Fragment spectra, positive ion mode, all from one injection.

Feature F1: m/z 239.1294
163.0747 1.000 [C10H11O2+ loss of C3H8O2]
117.0931 0.190
164.0725 0.140
133.0638 0.123 [C9H9O+]
229.0565 0.111
163.0328 0.093
155.1811 0.090
105.0159 0.088
221.1740 0.088
239.1263 0.088 [C13H19O4+ (precursor)]
116.9466 0.066
133.1000 0.066 [C10H13+]
Annotation: C13H19O4+; most likely C13H18O4 as [M+H]+. No structure assigned. Likely class: Benzene and substituted derivatives. A better scan would help confirm this. tR 7.3 min.
Structure candidates for C13H18O4 [M+H]+, most likely first: 1-(2-hydroxypropoxy)propan-2-yl benzoate, CC(O)COCC(C)OC(=O)c1ccccc1 29%; 3-(3-hydroxypropoxy)propyl benzoate, O=C(OCCCOCCCO)c1ccccc1 10%; 2-(2-hydroxypropoxy)propyl benzoate, CC(O)COC(C)COC(=O)c1ccccc1 5%; 1-(1-hydroxypropan-2-yloxy)propan-2-yl benzoate, CC(CO)OCC(C)OC(=O)c1ccccc1 5%; 2-(1-hydroxypropan-2-yloxy)propyl benzoate, CC(CO)OC(C)COC(=O)c1ccccc1 3%; not listed 48%

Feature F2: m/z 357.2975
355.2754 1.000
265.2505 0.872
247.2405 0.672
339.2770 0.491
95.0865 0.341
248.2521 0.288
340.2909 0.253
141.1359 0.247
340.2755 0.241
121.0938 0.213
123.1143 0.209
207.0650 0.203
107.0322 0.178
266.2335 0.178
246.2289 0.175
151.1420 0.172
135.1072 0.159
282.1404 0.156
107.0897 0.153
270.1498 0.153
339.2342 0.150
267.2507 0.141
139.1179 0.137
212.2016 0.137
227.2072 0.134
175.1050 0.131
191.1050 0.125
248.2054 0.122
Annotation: The ion is C21H41O4+. A better scan would help confirm this. Some main peaks are unassigned, so the spectrum may be mixed. tR 7.3 min.

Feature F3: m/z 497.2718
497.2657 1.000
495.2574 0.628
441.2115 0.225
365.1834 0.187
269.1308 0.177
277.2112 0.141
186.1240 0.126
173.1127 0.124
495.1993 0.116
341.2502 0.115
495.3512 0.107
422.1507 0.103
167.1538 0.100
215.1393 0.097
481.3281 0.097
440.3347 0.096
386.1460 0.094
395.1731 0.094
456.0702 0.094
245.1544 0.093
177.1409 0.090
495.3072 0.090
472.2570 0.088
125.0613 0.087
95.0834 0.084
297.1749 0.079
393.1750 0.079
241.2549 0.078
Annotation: Mass differences fit C4H8 to 441.2115. Low-mass fragments fit 125.0613 C7H9O2+. tR 7.4 min.

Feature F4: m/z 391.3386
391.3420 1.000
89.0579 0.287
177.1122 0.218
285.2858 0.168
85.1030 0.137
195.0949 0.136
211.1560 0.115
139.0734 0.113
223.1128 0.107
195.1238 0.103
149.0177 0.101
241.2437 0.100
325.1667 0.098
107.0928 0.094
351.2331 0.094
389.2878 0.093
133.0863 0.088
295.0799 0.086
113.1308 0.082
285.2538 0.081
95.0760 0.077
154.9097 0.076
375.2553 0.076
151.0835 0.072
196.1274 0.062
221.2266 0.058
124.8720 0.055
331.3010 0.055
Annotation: Best ion formula, uncertain: C22H47O5+. A better scan would help confirm this. tR 7.4 min.

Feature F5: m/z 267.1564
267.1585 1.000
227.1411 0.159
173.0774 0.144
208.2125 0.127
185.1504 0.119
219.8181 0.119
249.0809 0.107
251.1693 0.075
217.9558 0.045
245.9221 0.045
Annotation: Best ion formula, uncertain: C15H23O4+. A better scan would help confirm this. tR 7.4 min.

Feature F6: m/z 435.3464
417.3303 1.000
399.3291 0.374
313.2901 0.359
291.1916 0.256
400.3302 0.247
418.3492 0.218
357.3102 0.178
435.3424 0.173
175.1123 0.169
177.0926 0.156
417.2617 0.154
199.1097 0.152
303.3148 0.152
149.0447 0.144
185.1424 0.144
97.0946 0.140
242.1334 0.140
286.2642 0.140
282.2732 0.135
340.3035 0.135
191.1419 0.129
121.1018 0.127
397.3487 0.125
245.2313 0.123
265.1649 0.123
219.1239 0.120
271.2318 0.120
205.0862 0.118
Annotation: Best ion formula, uncertain: C27H47O4+. tR 7.4 min.

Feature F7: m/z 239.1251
163.0753 1.000 [C10H11O2+ loss of C3H8O2]
105.0355 0.542
164.0789 0.203
106.0284 0.193
99.0818 0.173 [C6H11O+]
125.1139 0.059
Annotation: C13H19O4+; most likely C13H18O4 as [M+H]+. No structure assigned. Likely class: Benzene and substituted derivatives. A better scan would help confirm this. tR 7.4 min.
Structure candidates for C13H18O4 [M+H]+, most likely first: 1-(2-hydroxypropoxy)propan-2-yl benzoate, CC(O)COCC(C)OC(=O)c1ccccc1 30%; 3-(3-hydroxypropoxy)propyl benzoate, O=C(OCCCOCCCO)c1ccccc1 11%; 2-(2-hydroxypropoxy)propyl benzoate, CC(O)COC(C)COC(=O)c1ccccc1 5%; 1-(1-hydroxypropan-2-yloxy)propan-2-yl benzoate, CC(CO)OCC(C)OC(=O)c1ccccc1 5%; 2-(1-hydroxypropan-2-yloxy)propyl benzoate, CC(CO)OC(C)COC(=O)c1ccccc1 3%; not listed 46%

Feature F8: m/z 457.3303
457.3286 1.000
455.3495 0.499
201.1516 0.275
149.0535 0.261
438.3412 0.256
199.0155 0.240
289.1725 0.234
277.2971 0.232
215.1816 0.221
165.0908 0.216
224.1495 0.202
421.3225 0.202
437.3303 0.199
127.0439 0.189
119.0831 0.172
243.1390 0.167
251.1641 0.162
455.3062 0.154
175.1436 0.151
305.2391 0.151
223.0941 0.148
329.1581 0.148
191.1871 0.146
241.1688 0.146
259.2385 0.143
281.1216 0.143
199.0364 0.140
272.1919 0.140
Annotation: Best ion formula, uncertain: C27H46NaO4+. Another ion of the same compound would help confirm this. Some main peaks are unassigned, so the spectrum may be mixed. tR 7.4 min.

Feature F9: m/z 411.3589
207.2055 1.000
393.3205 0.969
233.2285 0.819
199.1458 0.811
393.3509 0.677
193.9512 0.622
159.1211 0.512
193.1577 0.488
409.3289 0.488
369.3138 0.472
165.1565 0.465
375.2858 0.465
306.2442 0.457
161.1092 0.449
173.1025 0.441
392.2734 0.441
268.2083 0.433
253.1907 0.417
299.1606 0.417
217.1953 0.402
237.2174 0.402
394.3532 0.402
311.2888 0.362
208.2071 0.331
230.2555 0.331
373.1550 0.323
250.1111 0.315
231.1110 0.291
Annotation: Best ion formula, uncertain: C29H47O+. The call may need more than this one scan. Some main peaks are unassigned, so the spectrum may be mixed. tR 7.5 min.

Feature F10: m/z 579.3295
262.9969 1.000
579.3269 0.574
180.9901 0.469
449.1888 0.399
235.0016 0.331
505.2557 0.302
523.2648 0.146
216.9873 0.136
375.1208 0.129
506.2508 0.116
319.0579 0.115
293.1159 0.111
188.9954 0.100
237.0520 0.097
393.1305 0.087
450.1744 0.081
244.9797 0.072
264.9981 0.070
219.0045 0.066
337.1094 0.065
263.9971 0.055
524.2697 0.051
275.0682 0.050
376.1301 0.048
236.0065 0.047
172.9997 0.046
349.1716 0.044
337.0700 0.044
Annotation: Best ion formula, uncertain: C28H52O10P+. tR 7.5 min.

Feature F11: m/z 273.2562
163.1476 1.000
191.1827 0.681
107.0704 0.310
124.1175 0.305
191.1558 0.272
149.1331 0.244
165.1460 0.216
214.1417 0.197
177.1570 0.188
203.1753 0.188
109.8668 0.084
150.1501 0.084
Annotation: The ion is C20H33+. tR 7.6 min.

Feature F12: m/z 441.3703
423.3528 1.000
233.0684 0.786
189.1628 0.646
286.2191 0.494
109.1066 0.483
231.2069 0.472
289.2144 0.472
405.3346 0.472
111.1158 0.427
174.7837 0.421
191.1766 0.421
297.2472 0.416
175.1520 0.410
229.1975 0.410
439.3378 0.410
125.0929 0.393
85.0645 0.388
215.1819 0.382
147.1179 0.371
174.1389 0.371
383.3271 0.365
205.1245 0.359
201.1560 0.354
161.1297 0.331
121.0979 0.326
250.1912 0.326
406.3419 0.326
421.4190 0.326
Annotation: Best ion formula, uncertain: C30H49O2+. A better scan would help confirm this. Some main peaks are unassigned, so the spectrum may be mixed. tR 7.6 min.

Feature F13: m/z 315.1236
149.0594 1.000 [C9H9O2+ from *CCOC(=O)c1ccccc1]
150.0627 0.219
105.0347 0.133 [C7H5O+ benzoyl]
148.9894 0.052
313.3409 0.042
191.1067 0.041 [C12H15O2+]
313.1824 0.041
Annotation: [M+H]+ of C18H18O5, probably Diethylene glycol dibenzoate, O=C(OCCOCCOC(=O)c1ccccc1)c1ccccc1. tR 7.6 min.
Structure candidates for C18H18O5 [M+H]+, most likely first: Diethylene glycol dibenzoate, O=C(OCCOCCOC(=O)c1ccccc1)c1ccccc1 86%; not listed 14%

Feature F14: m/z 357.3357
321.3135 1.000 [C22H41O+ loss of 2 H2O]
339.3239 0.331 [C22H43O2+ loss of H2O]
303.3005 0.329
227.1999 0.224 [C14H27O2+]
322.3229 0.218
171.1375 0.215 [C10H19O2+]
185.1522 0.204 [C11H21O2+]
153.1340 0.171
97.1024 0.161 [C7H13+]
177.1673 0.155
167.1465 0.143
247.2472 0.138
107.0822 0.133
255.2279 0.125
340.3230 0.124
211.2404 0.116 [C15H31+]
121.1013 0.115 [C9H13+]
223.2051 0.115
123.1165 0.105 [C9H15+]
355.2860 0.103
115.0726 0.100
163.0805 0.100
213.1909 0.100
139.1524 0.099
237.2144 0.099
95.0878 0.097
233.2294 0.094
149.1305 0.091
Annotation: Best ion formula, uncertain: C22H45O3+. tR 7.6 min.

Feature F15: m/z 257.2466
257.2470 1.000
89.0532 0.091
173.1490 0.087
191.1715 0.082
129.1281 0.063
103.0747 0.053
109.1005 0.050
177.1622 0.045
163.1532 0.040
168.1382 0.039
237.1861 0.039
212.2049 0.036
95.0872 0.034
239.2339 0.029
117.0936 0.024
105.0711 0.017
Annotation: Best ion formula, uncertain: C16H33O2+. tR 7.7 min.

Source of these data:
Species: Homo sapiens
MS platform: maXis
Sample metadata: material: skin swab; clinical group: deceased; extract: 80% methanol; treatment: decomposition of donor body outdoors; method: reverse phase C18, positive ESI, maXis II
Study: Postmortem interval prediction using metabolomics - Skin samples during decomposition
